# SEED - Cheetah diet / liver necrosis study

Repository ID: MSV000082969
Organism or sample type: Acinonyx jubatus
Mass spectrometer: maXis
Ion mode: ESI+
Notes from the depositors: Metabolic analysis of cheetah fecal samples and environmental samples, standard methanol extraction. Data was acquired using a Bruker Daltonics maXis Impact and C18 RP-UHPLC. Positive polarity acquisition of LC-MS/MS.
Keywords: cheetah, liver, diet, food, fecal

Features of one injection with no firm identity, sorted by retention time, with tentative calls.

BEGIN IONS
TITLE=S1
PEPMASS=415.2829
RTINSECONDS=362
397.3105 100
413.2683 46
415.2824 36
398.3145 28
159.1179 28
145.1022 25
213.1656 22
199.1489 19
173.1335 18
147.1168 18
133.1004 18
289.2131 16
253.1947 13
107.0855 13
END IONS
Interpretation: Ion formula C24H40NaO4+; adduct and structure open.
Peaks:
  415.2824 precursor
  289.2131 C17H30NaO2+ (loss of C7H10O2)
  213.1656 C16H21+
  199.1489 C15H19+
  173.1335 C13H17+
  159.1179 C12H15+
  147.1168 C11H15+
  145.1022 C11H13+
  133.1004 C10H13+
  107.0855 C8H11+

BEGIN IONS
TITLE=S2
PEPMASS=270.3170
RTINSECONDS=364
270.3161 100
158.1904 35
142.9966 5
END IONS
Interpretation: Ion formula C18H40N+; adduct and structure open. Class: Organonitrogen compounds. This scan alone may not settle the call.
Peaks:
  270.3161 precursor
  158.1904 C10H24N+ (loss of C8H16)

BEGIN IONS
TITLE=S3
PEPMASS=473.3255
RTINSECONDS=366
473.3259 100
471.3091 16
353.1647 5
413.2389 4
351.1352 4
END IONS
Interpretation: Best ion formula, uncertain: C27H46NaO5+. This scan alone may not settle the call.

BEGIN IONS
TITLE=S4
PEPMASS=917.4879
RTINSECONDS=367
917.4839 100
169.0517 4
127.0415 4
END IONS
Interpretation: Ion formula C47H74NaO16+; adduct and structure open. This ion alone may not settle the call.

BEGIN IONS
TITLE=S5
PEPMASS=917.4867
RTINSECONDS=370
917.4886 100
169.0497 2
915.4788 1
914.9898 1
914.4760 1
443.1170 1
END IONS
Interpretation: Ion formula C47H74NaO16+; adduct and structure open. This ion alone may not settle the call.

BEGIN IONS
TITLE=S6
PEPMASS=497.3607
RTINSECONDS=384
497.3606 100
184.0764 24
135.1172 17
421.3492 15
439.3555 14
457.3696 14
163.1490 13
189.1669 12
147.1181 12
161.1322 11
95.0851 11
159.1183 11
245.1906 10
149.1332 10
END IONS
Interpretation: Small ions: 163.1490 C12H19+, 159.1183 C12H15+, 149.1332 C11H17+, 147.1181 C11H15+, 135.1172 C10H15+. No confident formula. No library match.

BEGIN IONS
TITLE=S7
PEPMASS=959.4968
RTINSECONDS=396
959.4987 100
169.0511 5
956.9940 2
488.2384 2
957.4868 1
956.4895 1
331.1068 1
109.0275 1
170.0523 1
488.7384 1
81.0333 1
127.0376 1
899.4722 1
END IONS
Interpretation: Ion formula C49H76NaO17+; adduct and structure open. This ion alone may not settle the call.

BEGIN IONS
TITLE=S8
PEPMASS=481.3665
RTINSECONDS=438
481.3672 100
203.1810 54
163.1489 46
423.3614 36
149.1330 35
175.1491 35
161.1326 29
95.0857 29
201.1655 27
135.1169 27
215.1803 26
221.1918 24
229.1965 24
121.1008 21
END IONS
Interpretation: C30H50NaO3+; most likely C30H50O3 as [M+Na]+. No structure assigned.
Peaks:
  481.3672 precursor
  229.1965 C17H25+
  221.1918 C15H25O+
  215.1803 C16H23+
  203.1810 C15H23+
  201.1655 C15H21+
  175.1491 C13H19+
  163.1489 C12H19+
  161.1326 C12H17+
  149.1330 C11H17+
  135.1169 C10H15+
  121.1008 C9H13+
  95.0857 C7H11+

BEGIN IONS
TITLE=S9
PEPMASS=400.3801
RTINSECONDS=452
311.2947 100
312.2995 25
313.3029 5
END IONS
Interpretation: Tentatively 2-hydroxyethyl-dimethyl-(2-octadecanoyloxyethyl)azanium, CCCCCCCCCCCCCCCCCC(=O)OCC[N+](C)(C)CCO or a related isomer (C24H50NO3, [M]+).
Possible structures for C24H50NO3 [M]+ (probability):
  0.59 2-hydroxyethyl-dimethyl-(2-octadecanoyloxyethyl)azanium, CCCCCCCCCCCCCCCCCC(=O)OCC[N+](C)(C)CCO
  0.41 none of these
Peaks:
  311.2947 C20H39O2+ (loss of C4H11NO)

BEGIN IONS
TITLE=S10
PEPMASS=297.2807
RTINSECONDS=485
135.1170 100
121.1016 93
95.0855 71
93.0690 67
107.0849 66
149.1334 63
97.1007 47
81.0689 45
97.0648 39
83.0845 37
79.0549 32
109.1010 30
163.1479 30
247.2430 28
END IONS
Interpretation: C19H37O2+; most likely C19H36O2 as [M+H]+. No structure assigned.
Peaks:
  247.2430 C18H31+ (loss of CH6O2)
  163.1479 C12H19+ (loss of C7H18O2)
  149.1334 C11H17+ (loss of C8H20O2)
  135.1170 C10H15+ (loss of C9H22O2)
  121.1016 C9H13+ (loss of C10H24O2)
  109.1010 C8H13+ (loss of C11H24O2)
  107.0849 C8H11+ (loss of C11H26O2)
  97.1007 C7H13+
  97.0648 C6H9O+
  95.0855 C7H11+
  93.0690 C7H9+
  81.0689 C6H9+
  79.0549 C6H7+

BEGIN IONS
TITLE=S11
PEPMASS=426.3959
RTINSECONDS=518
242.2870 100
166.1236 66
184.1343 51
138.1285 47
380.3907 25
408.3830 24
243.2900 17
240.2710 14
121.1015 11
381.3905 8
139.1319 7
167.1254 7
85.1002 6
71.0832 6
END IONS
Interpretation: C26H52NO3+; most likely C26H51NO3 as [M+H]+. No structure assigned. Class: Fatty Acyls.
Possible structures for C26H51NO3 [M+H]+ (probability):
  0.18 CCCCCCCCCCCCCCCCNC(=O)CCCCCCCCC(=O)O (in silico)
  0.82 none of these
Peaks:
  408.3830 C26H50NO2+ (loss of H2O)
  380.3907 C25H50NO+ (loss of CH2O2)
  184.1343 C10H18NO2+
  166.1236 C10H16NO+
  138.1285 C9H16N+
  121.1015 C9H13+
  85.1002 C6H13+

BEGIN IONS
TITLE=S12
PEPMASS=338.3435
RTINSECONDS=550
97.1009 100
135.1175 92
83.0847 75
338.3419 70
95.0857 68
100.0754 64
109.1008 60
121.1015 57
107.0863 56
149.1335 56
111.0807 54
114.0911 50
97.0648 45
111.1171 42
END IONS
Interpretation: C22H44NO+; most likely C22H43NO as [M+H]+. No structure assigned.
Peaks:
  338.3419 precursor
  149.1335 C11H17+ (loss of C11H27NO)
  135.1175 C10H15+
  121.1015 C9H13+
  114.0911 C6H12NO+
  111.1171 C8H15+
  111.0807 C7H11O+
  109.1008 C8H13+
  107.0863 C8H11+
  100.0754 C5H10NO+
  97.1009 C7H13+
  97.0648 C6H9O+
  95.0857 C7H11+
  83.0847 C6H11+

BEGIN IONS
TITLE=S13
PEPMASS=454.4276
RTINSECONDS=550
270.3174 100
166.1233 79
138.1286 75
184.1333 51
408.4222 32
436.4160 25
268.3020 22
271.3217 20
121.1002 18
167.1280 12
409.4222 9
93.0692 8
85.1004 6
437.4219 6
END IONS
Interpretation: Tentatively 10-(octadecylamino)-10-oxodecanoic acid, CCCCCCCCCCCCCCCCCCNC(=O)CCCCCCCCC(=O)O or a related isomer (C28H55NO3, [M+H]+).
Possible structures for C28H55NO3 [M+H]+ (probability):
  0.69 10-(octadecylamino)-10-oxodecanoic acid, CCCCCCCCCCCCCCCCCCNC(=O)CCCCCCCCC(=O)O
  0.31 none of these
Peaks:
  436.4160 C28H54NO2+ (loss of H2O)
  408.4222 C27H54NO+ (loss of CH2O2)
  270.3174 C18H40N+ (loss of C10H16O3)
  268.3020 C18H38N+ (loss of C10H18O3)
  184.1333 C10H18NO2+
  166.1233 C10H16NO+
  138.1286 C9H16N+
  93.0692 C7H9+
  85.1004 C6H13+

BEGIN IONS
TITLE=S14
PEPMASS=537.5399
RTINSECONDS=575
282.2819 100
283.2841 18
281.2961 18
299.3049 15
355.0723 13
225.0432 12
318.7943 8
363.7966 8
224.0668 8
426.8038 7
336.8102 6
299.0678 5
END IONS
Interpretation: Tentatively N-[2-(hexadecanoylamino)ethyl]hexadecanamide, CCCCCCCCCCCCCCCC(=O)NCCNC(=O)CCCCCCCCCCCCCCC or a related isomer (C34H68N2O2, [M+H]+).
Possible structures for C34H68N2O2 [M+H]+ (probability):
  0.63 N-[2-(hexadecanoylamino)ethyl]hexadecanamide, CCCCCCCCCCCCCCCC(=O)NCCNC(=O)CCCCCCCCCCCCCCC
  0.37 none of these
Peaks:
  299.3049 C18H39N2O+
  282.2819 C18H36NO+
  281.2961 C18H37N2+

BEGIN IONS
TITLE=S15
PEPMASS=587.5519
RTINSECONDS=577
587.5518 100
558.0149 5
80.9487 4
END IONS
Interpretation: Ion formula C36H72N2NaO2+; adduct and structure open. This ion alone may not settle the call.
